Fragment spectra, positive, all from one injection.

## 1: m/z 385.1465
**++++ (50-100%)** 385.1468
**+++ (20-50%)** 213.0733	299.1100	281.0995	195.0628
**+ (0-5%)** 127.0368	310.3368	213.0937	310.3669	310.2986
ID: [M+Na]+ of C16H26O9, probably CC(O)CC(=O)OC(C)CC(=O)OC(C)CC(=O)OC(C)CC(=O)O. Class: Carboxylic acids and derivatives. It comes off at 484 s.
Structure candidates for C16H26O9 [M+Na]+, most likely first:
- CC(O)CC(=O)OC(C)CC(=O)OC(C)CC(=O)OC(C)CC(=O)O, p=78%
- other, p=22%
Annotated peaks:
- 385.1468 C16H26NaO9+ (precursor)
- 299.1100 C12H20NaO7+ (C4H6O2 lost)
- 281.0995 C12H18NaO6+
- 213.0733 C8H14NaO5+
- 195.0628 C8H12NaO4+
- 127.0368 C4H8NaO3+

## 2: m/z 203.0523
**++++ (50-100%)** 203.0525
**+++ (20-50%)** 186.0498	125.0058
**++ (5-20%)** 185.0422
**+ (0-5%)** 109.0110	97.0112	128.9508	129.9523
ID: Tentatively Diphenylsulfoxide, [O-][S+](c1ccccc1)c1ccccc1 (C12H10OS, [M+H]+). Class: Benzene and substituted derivatives. It comes off at 545 s.
Structure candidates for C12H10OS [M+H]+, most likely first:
- Diphenylsulfoxide, [O-][S+](c1ccccc1)c1ccccc1, p=66%
- other, p=34%
Annotated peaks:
- 203.0525 C12H11OS+ (precursor)
- 186.0498 C12H10S+•
- 185.0422 C12H9S+ (H2O lost)
- 125.0058 C6H5OS+ (C6H6 lost)
- 109.0110 C6H5S+ (C6H6O lost)
- 97.0112 C5H5S+

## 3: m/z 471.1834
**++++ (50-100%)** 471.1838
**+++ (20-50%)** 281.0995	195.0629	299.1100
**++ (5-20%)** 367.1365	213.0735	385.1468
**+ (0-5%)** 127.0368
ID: [M+Na]+ of C20H32O11, probably CC(O)CC(=O)OC(C)CC(=O)OC(C)CC(=O)OC(C)CC(=O)OC(C)CC(=O)O. Class: Carboxylic acids and derivatives. It comes off at 548 s.
Structure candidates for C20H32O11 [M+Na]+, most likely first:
- CC(O)CC(=O)OC(C)CC(=O)OC(C)CC(=O)OC(C)CC(=O)OC(C)CC(=O)O, p=78%
- other, p=22%
Annotated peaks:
- 471.1838 C20H32NaO11+ (precursor)
- 385.1468 C16H26NaO9+ (C4H6O2 lost)
- 367.1365 C16H24NaO8+
- 299.1100 C12H20NaO7+
- 281.0995 C12H18NaO6+
- 213.0735 C8H14NaO5+
- 195.0629 C8H12NaO4+

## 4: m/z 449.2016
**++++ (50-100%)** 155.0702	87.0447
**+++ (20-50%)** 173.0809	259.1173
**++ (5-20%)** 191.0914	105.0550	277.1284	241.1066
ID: Tentatively CC(O)CC(=O)OC(C)CC(=O)OC(C)CC(=O)OC(C)CC(=O)OC(C)CC(=O)O (C20H32O11, [M+H]+). Class: Carboxylic acids and derivatives. It comes off at 549 s.
Structure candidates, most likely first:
- CC(O)CC(=O)OC(C)CC(=O)OC(C)CC(=O)OC(C)CC(=O)OC(C)CC(=O)O as [M+H]+, p=52%
- CC(O)CC(=O)OC(C)CC(=O)OCC(OC(=O)CC(C)OC(=O)CC(C)O)C(O)CO as [M+H-H2O]+, p=6%
- CC(O)CC(=O)OC(C)CC(=O)OCC(O)C(O)COC(=O)CC(C)OC(=O)CC(C)O as [M+H-H2O]+, p=5%
- CC(O)CC(=O)OC(C)CC(=O)OC(CO)C(CO)OC(=O)CC(C)OC(=O)CC(C)O as [M+H-H2O]+, p=5%
- CC(O)CC(=O)OCC(OC(=O)CC(C)O)C(COC(=O)CC(C)O)OC(=O)CC(C)O as [M+H-H2O]+, p=4%
- other, p=28%
Annotated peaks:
- 277.1284 C12H21O7+
- 259.1173 C12H19O6+
- 241.1066 C12H17O5+
- 191.0914 C8H15O5+
- 173.0809 C8H13O4+
- 155.0702 C8H11O3+
- 105.0550 C4H9O3+
- 87.0447 C4H7O2+

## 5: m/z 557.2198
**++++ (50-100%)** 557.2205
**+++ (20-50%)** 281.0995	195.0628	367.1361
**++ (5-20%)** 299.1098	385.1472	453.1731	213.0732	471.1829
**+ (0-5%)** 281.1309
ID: [M+Na]+ of C24H38O13, probably CC(O)CC(=O)OC(C)CC(=O)OC(C)CC(=O)OC(C)CC(=O)OC(C)CC(=O)OC(C)CC(=O)O. Class: Carboxylic acids and derivatives. It comes off at 603 s.
Structure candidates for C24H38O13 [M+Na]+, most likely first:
- CC(O)CC(=O)OC(C)CC(=O)OC(C)CC(=O)OC(C)CC(=O)OC(C)CC(=O)OC(C)CC(=O)O, p=79%
- other, p=21%
Annotated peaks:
- 557.2205 C24H38NaO13+ (precursor)
- 471.1829 C20H32NaO11+ (C4H6O2 lost)
- 453.1731 C20H30NaO10+
- 385.1472 C16H26NaO9+
- 367.1361 C16H24NaO8+
- 299.1098 C12H20NaO7+
- 281.0995 C12H18NaO6+
- 213.0732 C8H14NaO5+
- 195.0628 C8H12NaO4+

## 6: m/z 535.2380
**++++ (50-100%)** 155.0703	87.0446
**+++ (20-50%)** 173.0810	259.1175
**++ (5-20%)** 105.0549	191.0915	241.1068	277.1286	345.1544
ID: [M+H]+ of C24H38O13, probably CC(O)CC(=O)OC(C)CC(=O)OC(C)CC(=O)OC(C)CC(=O)OC(C)CC(=O)OC(C)CC(=O)O. Class: Carboxylic acids and derivatives. It comes off at 603 s.
Structure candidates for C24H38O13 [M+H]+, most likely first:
- CC(O)CC(=O)OC(C)CC(=O)OC(C)CC(=O)OC(C)CC(=O)OC(C)CC(=O)OC(C)CC(=O)O, p=72%
- other, p=28%
Annotated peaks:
- 345.1544 C16H25O8+
- 277.1286 C12H21O7+
- 259.1175 C12H19O6+
- 241.1068 C12H17O5+
- 191.0915 C8H15O5+
- 173.0810 C8H13O4+
- 155.0703 C8H11O3+
- 105.0549 C4H9O3+
- 87.0446 C4H7O2+

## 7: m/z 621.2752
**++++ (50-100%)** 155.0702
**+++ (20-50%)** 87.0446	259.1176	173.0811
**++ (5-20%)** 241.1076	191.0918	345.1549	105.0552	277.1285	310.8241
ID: Tentatively CC(O)CC(=O)OC(C)CC(=O)OC(C)CC(=O)OC(C)CC(=O)OC(C)CC(=O)OC(C)CC(=O)OC(C)CC(=O)O (C28H44O15, [M+H]+). Class: Carboxylic acids and derivatives. It comes off at 651 s.
Structure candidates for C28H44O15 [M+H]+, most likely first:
- CC(O)CC(=O)OC(C)CC(=O)OC(C)CC(=O)OC(C)CC(=O)OC(C)CC(=O)OC(C)CC(=O)OC(C)CC(=O)O, p=65%
- other, p=35%
Annotated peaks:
- 345.1549 C16H25O8+
- 277.1285 C12H21O7+
- 259.1176 C12H19O6+
- 241.1076 C12H17O5+
- 191.0918 C8H15O5+
- 173.0811 C8H13O4+
- 155.0702 C8H11O3+
- 105.0552 C4H9O3+
- 87.0446 C4H7O2+

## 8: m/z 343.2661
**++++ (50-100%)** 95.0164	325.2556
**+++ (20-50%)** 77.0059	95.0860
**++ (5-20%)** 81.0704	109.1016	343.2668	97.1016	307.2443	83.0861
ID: Ion C20H39O2S+, likely [M+H]+ of C20H38O2S; structure open. It comes off at 699 s.
Structure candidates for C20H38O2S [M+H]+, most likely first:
- CCCCCC=CCC=CCCCCCCCCS(=O)CCO (in silico), p=18%
- other, p=82%
Annotated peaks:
- 343.2668 C20H39O2S+ (precursor)
- 325.2556 C20H37OS+ (H2O lost)
- 109.1016 C8H13+
- 97.1016 C7H13+
- 95.0860 C7H11+
- 95.0164 C2H7O2S+
- 83.0861 C6H11+
- 81.0704 C6H9+
- 77.0059 C2H5OS+

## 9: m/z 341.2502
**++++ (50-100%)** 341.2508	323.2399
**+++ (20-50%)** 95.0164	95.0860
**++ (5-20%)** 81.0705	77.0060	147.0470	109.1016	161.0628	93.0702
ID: Mass differences fit H2O to 323.2399. Ranked ion formulas (unconfirmed): C20H37O2S+ (score 0.35, explains 85%). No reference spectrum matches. It comes off at 719 s.

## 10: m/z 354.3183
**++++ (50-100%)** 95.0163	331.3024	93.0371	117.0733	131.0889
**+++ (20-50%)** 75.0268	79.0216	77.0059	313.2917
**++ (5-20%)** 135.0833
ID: Formula: undetermined. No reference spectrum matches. It comes off at 748 s.

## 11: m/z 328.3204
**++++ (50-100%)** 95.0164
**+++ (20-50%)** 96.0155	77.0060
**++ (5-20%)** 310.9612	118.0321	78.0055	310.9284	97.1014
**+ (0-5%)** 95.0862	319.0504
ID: Ion formula probably C20H42NO2+. Much of the strong signal is not assigned to this ion. It comes off at 775 s.

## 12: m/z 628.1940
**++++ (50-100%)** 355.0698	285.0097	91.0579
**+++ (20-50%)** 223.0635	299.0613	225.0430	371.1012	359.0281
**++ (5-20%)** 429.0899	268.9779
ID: Reads as siloxane background ion. It comes off at 819 s.

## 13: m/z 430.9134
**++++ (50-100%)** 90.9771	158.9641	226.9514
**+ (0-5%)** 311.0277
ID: Likely salt cluster ion: C6H6O12Na7+. It comes off at 874 s.

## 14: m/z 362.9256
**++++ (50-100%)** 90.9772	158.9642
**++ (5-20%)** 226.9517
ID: Reads as inorganic or metal-containing ion. It comes off at 875 s.

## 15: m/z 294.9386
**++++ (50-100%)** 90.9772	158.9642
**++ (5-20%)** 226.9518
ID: Reads as inorganic or metal-containing ion. It comes off at 880 s.

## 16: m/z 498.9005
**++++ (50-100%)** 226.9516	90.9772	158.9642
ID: Likely salt cluster ion: C7H3O10F6Na6+. It comes off at 883 s.

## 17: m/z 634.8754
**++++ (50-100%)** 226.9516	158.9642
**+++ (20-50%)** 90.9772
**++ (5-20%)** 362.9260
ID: Reads as inorganic or metal-containing ion. It comes off at 883 s.

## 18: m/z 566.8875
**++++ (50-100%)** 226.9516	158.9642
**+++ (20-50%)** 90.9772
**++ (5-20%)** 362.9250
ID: Reads as inorganic or metal-containing ion. It comes off at 888 s.

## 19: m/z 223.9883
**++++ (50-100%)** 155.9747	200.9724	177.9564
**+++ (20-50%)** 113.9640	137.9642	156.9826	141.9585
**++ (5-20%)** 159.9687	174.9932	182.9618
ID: Reads as inorganic or metal-containing ion. It comes off at 898 s.

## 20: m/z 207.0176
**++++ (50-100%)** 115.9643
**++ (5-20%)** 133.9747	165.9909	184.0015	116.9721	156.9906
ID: Reads as inorganic or metal-containing ion. It comes off at 900 s.

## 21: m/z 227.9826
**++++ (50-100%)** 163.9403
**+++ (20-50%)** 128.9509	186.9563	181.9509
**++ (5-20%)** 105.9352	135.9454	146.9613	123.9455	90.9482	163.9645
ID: Reads as inorganic or metal-containing ion. It comes off at 932 s.

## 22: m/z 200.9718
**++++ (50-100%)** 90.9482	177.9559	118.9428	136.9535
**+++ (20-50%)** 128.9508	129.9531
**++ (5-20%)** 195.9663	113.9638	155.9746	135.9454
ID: Reads as inorganic or metal-containing ion. It comes off at 978 s.

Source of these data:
Mass spectrometer: Q Exactive
Study design: A standard mixture of siderophores was infused with a mixture of metals (Zn, Fe, Cu, Co, Ni, Mn) to study metal binding. Runs compare metal addition at 50 and 100 concentration versus no added metal, at acidic and basic pH.
Run details: run type: blank
Title: Siderophore Standard Mixture with mixed metal additions (Cu,Zn,Fe,Ni,Co,Mn)
Keywords: metal addition, siderophore, ionophore, copper, iron, zinc
